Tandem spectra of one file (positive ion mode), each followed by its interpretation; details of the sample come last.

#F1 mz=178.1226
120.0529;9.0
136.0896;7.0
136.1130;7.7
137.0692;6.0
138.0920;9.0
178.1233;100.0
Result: Likely formula C11H15NO ([M+H]+, ion C11H16NO+). Confidence 0.89. Observed at 872 s.
Peaks: 136.0896 C9H12O+•; 136.1130 C9H14N+ (C2H2O lost); 138.0920 C8H12NO+ (C3H4 lost); 178.1233 C11H16NO+ (precursor)
Chance of each structure for C11H15NO [M+H]+: N-(2,4,6-trimethylphenyl)acetamide, CC(=O)Nc1c(C)cc(C)cc1C (8%); CC(=O)c1c(C)c(C)n2c1CCC2 (5%); 8-but-3-ynyl-8-azabicyclo[3.2.1]octan-3-one, C#CCCN1C2CCC1CC(=O)C2 (4%); something else (83%)

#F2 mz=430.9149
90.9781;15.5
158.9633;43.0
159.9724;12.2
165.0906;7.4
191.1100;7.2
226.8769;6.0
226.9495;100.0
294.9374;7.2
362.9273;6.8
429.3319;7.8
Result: Likely inorganic or metal-containing ion. Confidence 0.80. Observed at 872 s.

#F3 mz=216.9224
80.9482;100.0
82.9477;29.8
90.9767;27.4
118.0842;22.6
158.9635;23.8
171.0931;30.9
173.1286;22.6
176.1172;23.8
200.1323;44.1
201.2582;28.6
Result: Reads as salt cluster ion (C2O2ClF3Na3+). A better scan would help confirm this. Confidence 0.95. Observed at 873 s.

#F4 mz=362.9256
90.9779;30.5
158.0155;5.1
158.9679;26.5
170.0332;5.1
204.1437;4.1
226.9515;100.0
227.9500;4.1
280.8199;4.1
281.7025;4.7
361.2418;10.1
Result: Likely inorganic or metal-containing ion. Confidence 0.80. Observed at 873 s.

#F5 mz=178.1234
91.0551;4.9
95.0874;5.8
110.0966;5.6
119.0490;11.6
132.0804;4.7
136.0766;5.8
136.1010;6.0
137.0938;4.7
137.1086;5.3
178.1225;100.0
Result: Best ion formula, uncertain: C11H16NO+. A better scan would help confirm this. Confidence 0.84. Observed at 873 s.
Peaks: 91.0551 C7H7+ (C4H9NO lost); 110.0966 C7H12N+ (C4H4O lost); 119.0490 C8H7O+ (C3H9N lost); 132.0804 C9H10N+ (C2H6O lost); 136.0766 C8H10NO+ (C3H6 lost); 178.1225 C11H16NO+ (precursor)

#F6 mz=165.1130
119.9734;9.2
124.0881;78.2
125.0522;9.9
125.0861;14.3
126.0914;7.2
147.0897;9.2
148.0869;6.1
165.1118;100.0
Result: Tentative formulas, best first: C8H13N4+ 0.75. If C8H13N4+: assigned ions: 148.0869 C8H10N3+, 124.0881 C6H10N3+. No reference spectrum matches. Observed at 874 s.

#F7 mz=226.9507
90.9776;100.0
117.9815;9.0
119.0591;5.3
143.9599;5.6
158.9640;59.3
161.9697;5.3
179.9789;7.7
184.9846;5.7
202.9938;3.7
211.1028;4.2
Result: Likely inorganic or metal-containing ion. Confidence 0.80. Observed at 874 s.

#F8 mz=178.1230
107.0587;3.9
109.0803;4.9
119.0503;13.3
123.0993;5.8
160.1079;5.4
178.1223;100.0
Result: Best ion formula, uncertain: C11H16NO+. Observed at 874 s.

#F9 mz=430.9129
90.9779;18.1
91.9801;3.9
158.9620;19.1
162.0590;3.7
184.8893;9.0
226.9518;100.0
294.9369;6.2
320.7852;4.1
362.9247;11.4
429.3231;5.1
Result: Likely inorganic or metal-containing ion. Confidence 0.80. Observed at 874 s.

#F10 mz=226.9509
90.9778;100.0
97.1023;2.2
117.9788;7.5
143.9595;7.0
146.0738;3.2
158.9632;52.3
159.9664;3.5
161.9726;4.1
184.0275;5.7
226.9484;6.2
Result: Likely inorganic or metal-containing ion. Confidence 0.80. Observed at 875 s.

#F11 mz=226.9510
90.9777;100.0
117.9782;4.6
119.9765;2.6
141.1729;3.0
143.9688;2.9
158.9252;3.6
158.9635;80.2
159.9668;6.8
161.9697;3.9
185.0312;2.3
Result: Likely inorganic or metal-containing ion. Confidence 0.80. Observed at 876 s.

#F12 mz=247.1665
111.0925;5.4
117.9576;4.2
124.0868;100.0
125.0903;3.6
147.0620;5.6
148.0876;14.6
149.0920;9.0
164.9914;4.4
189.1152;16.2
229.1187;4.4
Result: Best ion formula, uncertain: C12H19N6+. A better scan would help confirm this. Confidence 0.86. Observed at 876 s.
Peaks: 111.0925 C6H11N2+; 124.0868 C6H10N3+; 148.0876 C8H10N3+ (C4H9N3 lost)

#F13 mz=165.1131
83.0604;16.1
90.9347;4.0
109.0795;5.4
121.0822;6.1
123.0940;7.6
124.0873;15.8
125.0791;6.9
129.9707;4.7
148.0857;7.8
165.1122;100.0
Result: The ion at 83.0604 would be the monomer if this is a proton-bound dimer. Fragments with one fitting formula: 83.0604 C4H7N2+. No formula scored well. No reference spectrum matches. Observed at 876 s.

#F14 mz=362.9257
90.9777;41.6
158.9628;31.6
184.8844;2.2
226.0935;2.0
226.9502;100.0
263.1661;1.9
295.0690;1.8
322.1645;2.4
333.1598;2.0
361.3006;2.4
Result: Likely inorganic or metal-containing ion. Confidence 0.80. Observed at 877 s.

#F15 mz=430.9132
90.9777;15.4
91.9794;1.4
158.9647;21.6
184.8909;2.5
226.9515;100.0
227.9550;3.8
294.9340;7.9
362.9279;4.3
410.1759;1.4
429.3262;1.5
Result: Likely inorganic or metal-containing ion. Confidence 0.80. Observed at 878 s.

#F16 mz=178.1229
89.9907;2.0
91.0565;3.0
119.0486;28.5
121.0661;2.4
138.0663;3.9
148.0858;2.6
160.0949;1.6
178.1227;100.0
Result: Best ion formula, uncertain: C11H16NO+. Confidence 0.89. Observed at 879 s.
Peaks: 119.0486 C8H7O+ (C3H9N lost); 121.0661 C8H9O+ (C3H7N lost); 178.1227 C11H16NO+ (precursor)

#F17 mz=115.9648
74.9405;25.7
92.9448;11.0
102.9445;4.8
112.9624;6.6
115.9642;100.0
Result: Likely inorganic or metal-containing ion. Confidence 0.65. Observed at 880 s.

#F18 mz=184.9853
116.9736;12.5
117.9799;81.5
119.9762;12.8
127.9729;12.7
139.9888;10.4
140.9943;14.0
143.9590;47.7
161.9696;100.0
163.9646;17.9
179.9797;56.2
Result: Likely inorganic or metal-containing ion. Confidence 0.80. Observed at 880 s.

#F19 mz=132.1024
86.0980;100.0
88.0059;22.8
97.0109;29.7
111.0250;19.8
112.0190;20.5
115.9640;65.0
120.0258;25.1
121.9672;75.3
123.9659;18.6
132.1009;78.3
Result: The ion is C6H14NO2+. A better scan would help confirm this. Some main peaks are unassigned, so the spectrum may be mixed. Observed at 881 s.

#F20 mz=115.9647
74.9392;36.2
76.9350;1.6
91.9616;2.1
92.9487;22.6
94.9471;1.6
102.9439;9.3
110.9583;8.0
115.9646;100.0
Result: Likely inorganic or metal-containing ion. Confidence 0.80. Observed at 882 s.

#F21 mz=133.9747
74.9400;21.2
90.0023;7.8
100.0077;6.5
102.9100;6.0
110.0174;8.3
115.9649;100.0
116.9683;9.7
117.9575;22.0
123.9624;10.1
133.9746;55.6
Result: Likely inorganic or metal-containing ion. Confidence 0.80. Observed at 882 s.

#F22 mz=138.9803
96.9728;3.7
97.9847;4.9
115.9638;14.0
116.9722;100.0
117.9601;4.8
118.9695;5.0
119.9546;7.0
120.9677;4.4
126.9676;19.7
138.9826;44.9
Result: Likely inorganic or metal-containing ion. Confidence 0.80. Observed at 882 s.

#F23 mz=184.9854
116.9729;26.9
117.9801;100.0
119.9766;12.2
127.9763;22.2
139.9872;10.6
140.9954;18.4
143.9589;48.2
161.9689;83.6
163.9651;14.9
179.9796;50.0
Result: Likely inorganic or metal-containing ion. Confidence 0.80. Observed at 883 s.

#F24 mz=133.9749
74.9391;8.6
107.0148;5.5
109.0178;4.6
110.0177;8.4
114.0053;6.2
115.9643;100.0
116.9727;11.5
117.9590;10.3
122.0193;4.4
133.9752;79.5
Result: Likely inorganic or metal-containing ion. Confidence 0.80. Observed at 883 s.

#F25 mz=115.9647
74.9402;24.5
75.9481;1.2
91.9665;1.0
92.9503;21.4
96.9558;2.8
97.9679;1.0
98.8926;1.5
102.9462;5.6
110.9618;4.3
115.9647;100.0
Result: Likely inorganic or metal-containing ion. Confidence 0.80. Observed at 884 s.

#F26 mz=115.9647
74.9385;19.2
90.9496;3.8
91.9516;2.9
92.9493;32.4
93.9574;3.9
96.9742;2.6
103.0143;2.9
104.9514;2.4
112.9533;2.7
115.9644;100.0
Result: Likely inorganic or metal-containing ion. Confidence 0.80. Observed at 885 s.

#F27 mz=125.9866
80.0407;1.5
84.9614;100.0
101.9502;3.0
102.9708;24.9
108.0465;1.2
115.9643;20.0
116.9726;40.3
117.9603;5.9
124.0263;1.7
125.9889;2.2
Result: Likely inorganic or metal-containing ion. Confidence 0.80. Observed at 885 s.

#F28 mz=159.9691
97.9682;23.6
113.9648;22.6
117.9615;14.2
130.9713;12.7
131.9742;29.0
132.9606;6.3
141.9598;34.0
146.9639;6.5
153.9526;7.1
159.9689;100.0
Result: Likely inorganic or metal-containing ion. Confidence 0.65. Observed at 885 s.

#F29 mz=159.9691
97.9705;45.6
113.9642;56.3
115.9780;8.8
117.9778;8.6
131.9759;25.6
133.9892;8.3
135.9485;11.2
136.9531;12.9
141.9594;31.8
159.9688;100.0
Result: Likely inorganic or metal-containing ion. Confidence 0.80. Observed at 886 s.

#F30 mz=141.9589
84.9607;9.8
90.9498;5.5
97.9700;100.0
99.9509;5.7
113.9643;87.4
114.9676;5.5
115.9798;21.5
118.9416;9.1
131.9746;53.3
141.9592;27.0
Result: Likely inorganic or metal-containing ion. Confidence 0.80. Observed at 886 s.

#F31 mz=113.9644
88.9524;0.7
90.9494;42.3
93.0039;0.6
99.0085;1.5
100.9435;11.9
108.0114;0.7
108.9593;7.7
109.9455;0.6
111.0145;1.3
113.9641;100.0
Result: Reads as iron adduct ion (FeC2H4NO+). Confidence 0.96. Observed at 887 s.

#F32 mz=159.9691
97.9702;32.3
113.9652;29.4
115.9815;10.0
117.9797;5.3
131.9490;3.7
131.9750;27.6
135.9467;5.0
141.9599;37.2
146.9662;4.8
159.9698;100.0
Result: Likely inorganic or metal-containing ion. Confidence 0.80. Observed at 887 s.

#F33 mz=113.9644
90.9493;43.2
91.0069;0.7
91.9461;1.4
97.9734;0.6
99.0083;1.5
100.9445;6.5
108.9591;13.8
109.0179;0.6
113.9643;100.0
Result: Reads as iron adduct ion (FeC2H4NO+). Confidence 0.96. Observed at 888 s.

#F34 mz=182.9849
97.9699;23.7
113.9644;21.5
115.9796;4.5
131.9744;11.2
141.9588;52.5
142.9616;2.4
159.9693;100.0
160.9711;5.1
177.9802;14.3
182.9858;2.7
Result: Likely inorganic or metal-containing ion. Confidence 0.80. Observed at 888 s.

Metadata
Sample origin: Mus musculus
Mass spectrometer: maXis
Preparation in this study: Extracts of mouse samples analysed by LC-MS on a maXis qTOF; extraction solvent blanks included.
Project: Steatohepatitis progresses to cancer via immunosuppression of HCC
Keywords: HCC, NAFLD, NASH
MassIVE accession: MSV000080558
